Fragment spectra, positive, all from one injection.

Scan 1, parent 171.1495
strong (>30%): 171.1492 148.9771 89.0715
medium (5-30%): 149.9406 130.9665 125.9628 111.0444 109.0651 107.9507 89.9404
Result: Tentative composition C9H19N2O+. A better scan would help confirm this. Much of the strong signal is not assigned to this ion. Elutes at 1.1 min.

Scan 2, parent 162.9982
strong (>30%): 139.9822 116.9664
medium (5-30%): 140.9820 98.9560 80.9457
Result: Reads as inorganic or metal-containing ion. Elutes at 1.1 min.

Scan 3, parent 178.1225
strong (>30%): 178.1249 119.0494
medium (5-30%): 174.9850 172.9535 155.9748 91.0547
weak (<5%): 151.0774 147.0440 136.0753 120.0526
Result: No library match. No confident formula. Mass differences fit C3H6 to 136.0753, C3H9N to 119.0494. Small ions: 91.0547 C7H7+. Often a marker: 91.0547 (benzyl or tropylium); isomers are possible. Elutes at 1.1 min.

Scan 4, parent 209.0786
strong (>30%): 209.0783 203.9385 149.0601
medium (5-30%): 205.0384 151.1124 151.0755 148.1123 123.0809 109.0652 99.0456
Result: Tentative composition C9H14NaO4+. A better scan would help confirm this. Elutes at 1.1 min.

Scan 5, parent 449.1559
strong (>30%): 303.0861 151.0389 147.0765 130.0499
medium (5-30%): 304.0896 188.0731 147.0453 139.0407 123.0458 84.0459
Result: Ion C21H25N2O9+, likely [M+H]+ of C21H24N2O9; structure open. Elutes at 1.1 min.
Candidates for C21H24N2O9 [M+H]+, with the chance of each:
NC(=O)CCC(NCc1c(O)cc(O)c2c1OC(c1ccc(O)c(O)c1)C(O)C2)C(=O)O (in silico): 0.15
other: 0.85
Annotated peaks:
303.0861 = C16H15O6+ (C5H10N2O3 lost)
151.0389 = C8H7O3+
147.0765 = C5H11N2O3+
130.0499 = C5H8NO3+

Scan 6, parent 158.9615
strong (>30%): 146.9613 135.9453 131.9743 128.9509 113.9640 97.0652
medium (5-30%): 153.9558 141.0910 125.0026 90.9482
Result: Reads as inorganic or metal-containing ion. Elutes at 1.1 min.

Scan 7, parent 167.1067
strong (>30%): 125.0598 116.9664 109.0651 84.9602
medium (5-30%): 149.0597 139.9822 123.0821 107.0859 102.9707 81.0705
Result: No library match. No confident formula. Mass differences fit C3H6 to 125.0598, C2H4O2 to 107.0859. Small ions: 125.0598 C7H9O2+, 109.0651 C7H9O+, 107.0859 C8H11+, 81.0705 C6H9+. Elutes at 1.1 min.

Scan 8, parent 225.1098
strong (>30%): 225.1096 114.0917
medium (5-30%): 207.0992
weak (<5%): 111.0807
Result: Tentative composition C10H18NaO4+. Elutes at 1.2 min.

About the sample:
Listed for the study as a whole: Homo sapiens, environmental samples
MS platform: Orbitrap (Q-Exactive)
Preparation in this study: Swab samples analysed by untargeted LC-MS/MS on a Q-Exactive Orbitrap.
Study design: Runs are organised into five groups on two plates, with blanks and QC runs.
Sample metadata: material: swab
